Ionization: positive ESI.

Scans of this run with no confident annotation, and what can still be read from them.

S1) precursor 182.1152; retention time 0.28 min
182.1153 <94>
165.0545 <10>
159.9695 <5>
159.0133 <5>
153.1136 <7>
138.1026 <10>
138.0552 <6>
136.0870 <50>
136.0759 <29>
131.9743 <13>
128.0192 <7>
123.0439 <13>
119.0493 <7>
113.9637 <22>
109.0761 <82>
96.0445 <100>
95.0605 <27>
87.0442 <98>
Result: Ion formula probably C8H17NNaO2+. This scan alone may not settle the call.

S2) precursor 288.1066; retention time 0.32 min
288.1072 <100> <precursor>
271.1286 <20>
270.0968 <12>
253.1181 <10>
229.1554 <8>
217.0976 <11>
189.1600 <12>
175.0867 <10>
171.1494 <9>
130.0865 <8> <C6H12NO2+>
126.0551 <43> <C6H8NO2+>
116.0707 <10> <C5H10NO2+>
114.0663 <15>
108.0444 <14> <C6H6NO+>
100.0757 <21> <C5H10NO+>
84.0809 <19> <C5H10N+>
72.0811 <22> <C4H10N+>
70.0655 <20> <C4H8N+>
Result: Likely formula C10H19NO7 ([M+Na]+, ion C10H19NNaO7+). Another ion of the same compound would help confirm this. Estimated probability 0.73.

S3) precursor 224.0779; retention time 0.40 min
224.0754 <21> <precursor>
207.0491 <2>
206.0974 <3>
206.0454 <11>
205.0972 <3>
180.1020 <3>
179.0552 <3>
178.1335 <3>
178.0725 <100> <C7H8N5O+ loss of CH2O2>
178.0502 <10>
153.0411 <2>
138.0550 <4>
112.0506 <2>
109.0477 <3>
108.0444 <26> <C6H6NO+>
87.0441 <5> <C4H7O2+>
84.0809 <2>
80.0497 <4>
Result: [M+H]+ of C8H9N5O3; a weak lead is N2-Carboxyethyl-guanine, O=C(O)CCNc1nc2nc[nH]c2c(=O)[nH]1 or something close to it. Estimated probability 0.57.
Possible structures for C8H9N5O3 [M+H]+ (probability): 2-[(6-oxo-1,7-dihydropurin-2-yl)amino]propanoic acid, CC(Nc1nc2nc[nH]c2c(=O)[nH]1)C(=O)O (0.30) | N2-Carboxyethyl-guanine, O=C(O)CCNc1nc2nc[nH]c2c(=O)[nH]1 (0.24) | not listed (0.46)

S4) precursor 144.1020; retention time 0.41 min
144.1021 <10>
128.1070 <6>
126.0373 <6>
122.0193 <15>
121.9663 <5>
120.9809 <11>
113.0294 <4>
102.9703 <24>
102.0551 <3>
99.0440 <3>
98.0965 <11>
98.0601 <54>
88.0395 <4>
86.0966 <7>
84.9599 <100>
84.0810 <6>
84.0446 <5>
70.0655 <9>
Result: Ion formula probably C7H14NO2+. Some main peaks are unassigned, so the spectrum may be mixed.

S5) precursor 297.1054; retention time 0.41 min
297.1060 <100> <precursor>
238.1017 <9>
211.1077 <11> <C10H15N2O3+ loss of CH3NaO3>
197.0898 <95> <C7H14N2NaO3+>
166.0726 <31>
153.1022 <9> <C8H13N2O+>
152.0688 <50> <C6H11NNaO2+>
152.0568 <16>
151.0845 <48> <C6H12N2NaO+>
136.0759 <16> <C8H10NO+>
130.0864 <14> <C6H12NO2+>
124.0870 <9>
123.0795 <12>
122.0713 <12>
110.0715 <12>
87.0442 <16> <C4H7O2+>
84.0810 <43> <C5H10N+>
70.0654 <15> <C4H8N+>
Result: Likely formula C11H18N2O6 ([M+Na]+, ion C11H18N2NaO6+). Class: Carboxylic acids and derivatives. Estimated probability 0.90.
Possible structures for C11H18N2O6 [M+Na]+ (probability): CC(=O)NCCCC(NC(=O)CCC(=O)O)C(=O)O (in silico) (0.12) | not listed (0.88)

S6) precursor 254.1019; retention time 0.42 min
254.1030 <100> <precursor>
236.0922 <20> <C12H14NO4+ loss of H2O>
236.0666 <49>
222.0744 <16>
208.0941 <17>
208.0599 <34> <C10H10NO4+ loss of C2H6O>
195.1116 <22>
176.0704 <26> <C10H10NO2+ loss of C2H6O3>
169.0969 <15>
168.0655 <36> <C8H10NO3+ loss of C4H6O2>
167.0813 <17>
153.0661 <33>
140.0818 <56>
137.0459 <27>
120.0808 <19> <C8H10N+>
118.0651 <15> <C8H8N+>
87.0441 <50> <C4H7O2+>
84.0809 <39> <C5H10N+>
Result: Ion formula probably C12H16NO5+. Estimated probability 0.70.

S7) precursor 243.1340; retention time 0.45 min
243.1340 <100> <precursor>
225.1239 <28> <C11H17N2O3+ loss of H2O>
210.0879 <17> <C11H14O4+•>
207.1130 <25> <C11H15N2O2+ loss of 2 H2O>
198.0756 <13> <C9H12NO4+ loss of C2H7N>
197.1286 <8> <C10H17N2O2+ loss of CH2O2>
189.1026 <19> <C11H13N2O+ loss of 3 H2O>
165.1024 <11> <C9H13N2O+ loss of C2H6O3>
161.1073 <8> <C10H13N2+ loss of CH6O4>
152.0706 <11> <C8H10NO2+ loss of C3H9NO2>
147.0918 <7> <C9H11N2+ loss of C2H8O4>
127.0503 <86> <C5H7N2O2+>
117.0547 <21> <C5H9O3+>
100.0756 <13> <C5H10NO+>
99.0442 <16> <C5H7O2+>
86.0965 <7> <C5H12N+>
84.0809 <21> <C5H10N+>
70.0655 <17> <C4H8N+>
Result: Likely formula C11H18N2O4 ([M+H]+, ion C11H19N2O4+). Estimated probability 0.70.

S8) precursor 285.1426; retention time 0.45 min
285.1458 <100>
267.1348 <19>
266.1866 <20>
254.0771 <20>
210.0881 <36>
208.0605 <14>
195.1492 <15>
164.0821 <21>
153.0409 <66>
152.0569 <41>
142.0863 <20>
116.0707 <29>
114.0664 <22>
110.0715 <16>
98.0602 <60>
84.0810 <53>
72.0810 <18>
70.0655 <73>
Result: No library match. No formula scored well. Low-mass fragments fit 142.0863 C7H12NO2+, 116.0707 C5H10NO2+, 98.0602 C5H8NO+, 84.0810 C5H10N+, 72.0810 C4H10N+, 70.0655 C4H8N+.

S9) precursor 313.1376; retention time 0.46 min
313.1391 <100> <precursor>
295.1323 <13>
227.1031 <75> <C10H15N2O4+ loss of C4H6O2>
213.1242 <7> <C10H17N2O3+>
152.0707 <7> <C8H10NO2+>
141.0658 <10> <C6H9N2O2+>
137.0461 <7>
130.0867 <11> <C6H12NO2+>
128.0705 <6> <C6H10NO2+>
116.0706 <22> <C5H10NO2+>
114.0665 <13>
110.0714 <11>
98.0600 <6> <C5H8NO+>
87.0442 <20> <C4H7O2+>
86.0964 <7> <C5H12N+>
84.0809 <36> <C5H10N+>
72.0810 <8> <C4H10N+>
70.0655 <30> <C4H8N+>
Result: Ion formula probably C14H21N2O6+. Estimated probability 0.64.

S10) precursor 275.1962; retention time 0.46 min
275.1963 <91> <precursor>
257.1858 <17> <C13H25N2O3+ loss of H2O>
257.1135 <8>
230.1387 <11> <C11H20NO4+ loss of C2H7N>
229.0701 <7>
205.1545 <14> <C9H21N2O3+ loss of C4H6O>
197.0923 <19>
187.1441 <15> <C9H19N2O2+ loss of C4H8O2>
158.1178 <9> <C8H16NO2+>
142.1229 <12> <C8H16NO+>
138.0550 <12> <C7H8NO2+>
130.0864 <33> <C6H12NO2+>
124.1122 <11> <C8H14N+>
116.0706 <8> <C5H10NO2+>
112.0758 <100> <C6H10NO+>
86.0965 <8> <C5H12N+>
84.0809 <48> <C5H10N+>
70.0655 <59> <C4H8N+>
Result: Likely formula C13H26N2O4 ([M+H]+, ion C13H27N2O4+). Class: Carboxylic acids and derivatives. This scan alone may not settle the call. Estimated probability 0.76.

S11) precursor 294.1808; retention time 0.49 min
294.1813 <100> <precursor>
276.1462 <8> <C15H20N2O3+•>
251.1032 <7>
230.1393 <6>
172.0970 <8> <C8H14NO3+>
144.1021 <22> <C7H14NO2+>
130.0864 <40> <C6H12NO2+>
126.0915 <17> <C7H12NO+>
123.0918 <15> <C7H11N2+>
120.0809 <15> <C8H10N+>
114.0663 <41> <C4H8N3O+>
88.0394 <19> <C3H6NO2+>
86.0966 <11> <C5H12N+>
85.0649 <8> <C5H9O+>
84.0810 <66> <C5H10N+>
72.0812 <6> <C4H10N+>
70.0655 <7> <C4H8N+>
60.0449 <8> <C2H6NO+>
Result: Likely formula C15H23N3O3 ([M+H]+, ion C15H24N3O3+). Class: Carboxylic acids and derivatives. Estimated probability 0.71.
Possible structures for C15H23N3O3 [M+H]+ (probability): phenylalanyllysine, NCCCCC(NC(=O)C(N)Cc1ccccc1)C(=O)O (0.13) | Lysylphenylalanine, NCCCCC(N)C(=O)NC(Cc1ccccc1)C(=O)O (0.04) | not listed (0.83)

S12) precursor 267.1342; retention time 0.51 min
267.1334 <100> <precursor>
250.1072 <3> <C13H16NO4+ loss of NH3>
182.0812 <4> <C9H12NO3+ loss of C4H7NO>
181.0972 <25> <C9H13N2O2+ loss of C4H6O2>
165.0549 <5> <C9H9O3+>
163.0862 <3> <C9H11N2O+>
154.0974 <11>
124.0869 <4>
123.0788 <3>
123.0441 <9> <C7H7O2+>
122.0711 <9>
120.0808 <6> <C8H10N+>
120.0445 <27> <C7H6NO+>
114.0661 <5>
87.0442 <18> <C4H7O2+>
86.0964 <3> <C5H12N+>
84.0809 <10> <C5H10N+>
70.0656 <4> <C4H8N+>
Result: Likely formula C13H18N2O4 ([M+H]+, ion C13H19N2O4+). Estimated probability 0.83.
Possible structures for C13H18N2O4 [M+H]+ (probability): 2-(4-aminobutanoylamino)-3-(4-hydroxyphenyl)propanoic acid, NCCCC(=O)NC(Cc1ccc(O)cc1)C(=O)O (0.35) | CC(CC(N)=O)NC(Cc1ccc(O)cc1)C(=O)O (0.04) | not listed (0.61)

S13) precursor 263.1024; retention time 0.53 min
263.1021 <100> <precursor>
248.0791 <12> <C12H12N2O4+•>
245.0928 <14> <C13H13N2O3+ loss of H2O>
218.0923 <10>
216.1238 <28>
204.0895 <57> <C11H12N2O2+•>
177.1026 <7> <C10H13N2O+ loss of C3H2O3>
146.0268 <9>
130.0865 <9>
114.0663 <60>
98.0966 <11>
88.0394 <5> <C3H6NO2+>
87.0440 <8> <C4H7O2+>
86.0966 <11>
84.0810 <28> <C5H10N+>
84.0445 <8> <C4H6NO+>
70.0655 <16> <C4H8N+>
60.0448 <5> <C2H6NO+>
Result: Ion formula probably C13H15N2O4+. This spectrum alone may not be enough to confirm it. Estimated probability 0.55.

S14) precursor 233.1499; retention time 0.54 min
233.1492 <14> <precursor>
215.1390 <7> <C10H19N2O3+ loss of H2O>
188.1176 <13>
187.1441 <29> <C9H19N2O2+ loss of CH2O2>
132.1020 <34> <C6H14NO2+>
130.0497 <5> <C5H8NO3+>
114.0663 <6>
104.0706 <12> <C4H10NO2+>
101.0713 <5> <C4H9N2O+>
95.0606 <5> <C5H7N2+>
87.0440 <6> <C4H7O2+>
86.0966 <30> <C5H12N+>
86.0602 <26> <C4H8NO+>
85.0286 <6> <C4H5O2+>
84.0808 <6> <C5H10N+>
74.0603 <100> <C3H8NO+>
70.0654 <6> <C4H8N+>
56.0500 <8> <C3H6N+>
Result: Likely formula C10H20N2O4 ([M+H]+, ion C10H21N2O4+). Class: Carboxylic acids and derivatives. Estimated probability 0.93.
Possible structures for C10H20N2O4 [M+H]+ (probability): Threonylleucine, CC(C)CC(NC(=O)C(N)C(C)O)C(=O)O (0.30) | Thr-Ile, CCC(C)C(NC(=O)C(N)C(C)O)C(=O)O (0.10) | not listed (0.60)

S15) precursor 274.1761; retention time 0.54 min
229.1554 <15> <C11H21N2O3+ loss of CH3NO>
203.1526 <21>
187.1164 <11>
186.1126 <41> <C9H16NO3+ loss of C3H8N2O>
185.1288 <32> <C9H17N2O2+ loss of C3H7NO2>
171.0767 <22> <C7H11N2O3+>
157.1338 <91> <C8H17N2O+>
157.0433 <60>
153.0658 <16>
130.0862 <17> <C6H12NO2+>
129.0479 <10>
116.0707 <31> <C5H10NO2+>
115.0868 <24> <C5H11N2O+>
112.0759 <30> <C6H10NO+>
86.0966 <100> <C5H12N+>
84.0809 <29> <C5H10N+>
72.0811 <12> <C4H10N+>
70.0655 <44> <C4H8N+>
Result: Ion formula probably C12H24N3O4+. Estimated probability 0.57.
Possible structures for C12H23N3O4 [M+H]+ (probability): Ala-Leu-Ala, CC(C)CC(NC(=O)C(C)N)C(=O)NC(C)C(=O)O (0.19) | Ile-Ala-Ala, CCC(C)C(N)C(=O)NC(C)C(=O)NC(C)C(=O)O (0.09) | Ala-Ile-Ala, CCC(C)C(NC(=O)C(C)N)C(=O)NC(C)C(=O)O (0.08) | Leu-Ala-Ala, CC(C)CC(N)C(=O)NC(C)C(=O)NC(C)C(=O)O (0.07) | not listed (0.57)

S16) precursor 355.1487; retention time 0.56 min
355.1487 <11> <precursor>
337.1432 <7>
336.1395 <11>
225.0916 <9>
224.0893 <46>
207.0623 <11> <C6H11N2O6+>
182.0812 <59> <C9H12NO3+>
170.0812 <10> <C8H12NO3+>
164.0707 <69> <C9H10NO2+>
148.0614 <7>
147.0587 <100>
136.0758 <8> <C8H10NO+>
130.0323 <7>
122.0713 <28>
118.0321 <9>
116.0706 <7> <C5H10NO2+>
84.0810 <17> <C5H10N+>
70.0655 <19> <C4H8N+>
Result: Ion formula probably C16H23N2O7+. This scan alone may not settle the call. Estimated probability 0.64.

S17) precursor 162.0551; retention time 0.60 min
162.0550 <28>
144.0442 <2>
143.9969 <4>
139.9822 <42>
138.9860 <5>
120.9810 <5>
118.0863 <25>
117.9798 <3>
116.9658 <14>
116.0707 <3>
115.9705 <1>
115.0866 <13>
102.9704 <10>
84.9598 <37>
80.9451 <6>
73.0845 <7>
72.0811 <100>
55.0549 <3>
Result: Ion formula probably C9H8NO2+. This scan alone may not settle the call. Some main peaks are unassigned, so the spectrum may be mixed.

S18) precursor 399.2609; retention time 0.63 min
399.2610 <100> <precursor>
354.2378 <16> <C18H32N3O4+ loss of CH3NO>
336.2277 <9> <C18H30N3O3+ loss of CH5NO2>
329.2183 <3> <C15H29N4O4+ loss of C4H6O>
284.1964 <3> <C14H26N3O3+>
173.0922 <3> <C7H13N2O3+>
157.0974 <4> <C7H13N2O2+>
130.0863 <4> <C6H12NO2+>
129.0547 <5> <C6H9O3+>
116.0707 <5> <C5H10NO2+>
114.0665 <6> <C4H8N3O+>
110.0966 <3> <C7H12N+>
110.0712 <3> <C5H8N3+>
86.0967 <8> <C5H12N+>
84.0809 <24> <C5H10N+>
72.0812 <4> <C4H10N+>
71.0860 <3> <C5H11+>
70.0656 <9> <C4H8N+>
Result: Ion formula probably C19H35N4O5+. Another ion of the same compound would help confirm this. Estimated probability 0.71.

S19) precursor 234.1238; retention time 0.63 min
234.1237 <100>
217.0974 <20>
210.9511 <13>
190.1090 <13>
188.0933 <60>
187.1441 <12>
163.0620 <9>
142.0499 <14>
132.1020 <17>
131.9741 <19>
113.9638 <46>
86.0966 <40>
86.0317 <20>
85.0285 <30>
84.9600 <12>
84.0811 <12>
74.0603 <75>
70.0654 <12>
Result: Ion formula probably C12H16N3O2+.

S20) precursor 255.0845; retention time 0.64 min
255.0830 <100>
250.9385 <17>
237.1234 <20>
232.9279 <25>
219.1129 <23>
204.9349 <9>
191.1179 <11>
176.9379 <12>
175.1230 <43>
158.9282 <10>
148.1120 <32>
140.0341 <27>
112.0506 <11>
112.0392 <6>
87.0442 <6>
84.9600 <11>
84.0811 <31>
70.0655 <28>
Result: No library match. No formula scored well. Low-mass fragments fit 112.0506 C4H6N3O+, 112.0392 C5H6NO2+, 87.0442 C4H7O2+, 84.0811 C5H10N+, 70.0655 C4H8N+.

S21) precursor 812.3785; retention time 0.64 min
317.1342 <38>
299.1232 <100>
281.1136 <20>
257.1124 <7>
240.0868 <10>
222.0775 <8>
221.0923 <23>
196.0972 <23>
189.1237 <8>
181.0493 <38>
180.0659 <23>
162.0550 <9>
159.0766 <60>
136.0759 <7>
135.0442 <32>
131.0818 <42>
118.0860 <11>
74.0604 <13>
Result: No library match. No formula scored well. Low-mass fragments fit 159.0766 C6H11N2O3+, 136.0759 C8H10NO+, 131.0818 C5H11N2O2+, 118.0860 C5H12NO2+, 74.0604 C3H8NO+.

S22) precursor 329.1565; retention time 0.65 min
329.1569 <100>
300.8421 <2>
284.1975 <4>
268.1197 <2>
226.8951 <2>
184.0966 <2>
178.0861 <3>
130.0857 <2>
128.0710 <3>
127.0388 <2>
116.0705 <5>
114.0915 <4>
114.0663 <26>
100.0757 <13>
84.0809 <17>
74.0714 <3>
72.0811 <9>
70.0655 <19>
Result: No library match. Formula candidates: C12H21N6O5+ 0.17. Low-mass fragments fit 128.0710 C6H10NO2+, 116.0705 C5H10NO2+, 114.0915 C6H12NO+, 114.0663 C4H8N3O+, 100.0757 C5H10NO+, 84.0809 C5H10N+, 74.0714 C2H8N3+, 72.0811 C4H10N+, 70.0655 C4H8N+.

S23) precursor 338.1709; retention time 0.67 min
338.1700 <100> <precursor>
320.1620 <4> <C16H22N3O4+ loss of H2O>
319.1295 <4>
237.8127 <4>
177.1024 <5> <C10H13N2O+>
172.0969 <4> <C8H14NO3+>
167.0816 <25> <C8H11N2O2+>
130.0864 <30> <C6H12NO2+>
126.0911 <7> <C7H12NO+>
126.0548 <4> <C6H8NO2+>
120.0807 <4> <C8H10N+>
116.0705 <4> <C5H10NO2+>
114.0664 <6> <C4H8N3O+>
86.0965 <7> <C5H12N+>
85.0650 <5> <C5H9O+>
84.0810 <69> <C5H10N+>
70.0655 <8> <C4H8N+>
60.0560 <4>
Result: Ion formula probably C16H24N3O5+. Estimated probability 0.72.

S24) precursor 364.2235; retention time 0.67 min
364.2251 <100> <precursor>
346.2132 <7> <C19H28N3O3+ loss of H2O>
318.2188 <8> <C18H28N3O2+ loss of CH2O2>
281.1512 <6> <C14H21N2O4+ loss of C5H9N>
215.1374 <5>
195.1131 <5> <C10H15N2O2+>
167.1072 <31> <C10H15O2+>
156.0770 <48> <C6H10N3O2+>
149.0597 <6> <C9H9O2+>
147.1166 <7> <C11H15+>
130.0863 <18> <C6H12NO2+>
121.1011 <6> <C9H13+>
114.0663 <39> <C4H8N3O+>
110.0715 <27> <C5H8N3+>
105.0697 <6> <C8H9+>
86.0966 <5> <C5H12N+>
84.0810 <21> <C5H10N+>
70.0656 <6> <C4H8N+>
Result: Composition C19H30N3O4+; not identified further. Class: Carboxylic acids and derivatives. This scan alone may not settle the call. Estimated probability 0.93.

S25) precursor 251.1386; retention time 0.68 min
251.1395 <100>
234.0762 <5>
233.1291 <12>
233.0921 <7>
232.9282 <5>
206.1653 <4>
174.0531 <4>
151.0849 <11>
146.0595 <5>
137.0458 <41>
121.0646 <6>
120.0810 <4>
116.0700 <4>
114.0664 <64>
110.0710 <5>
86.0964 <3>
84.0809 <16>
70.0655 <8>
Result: Composition C13H19N2O3+; not identified further. Another ion of the same compound would help confirm this.
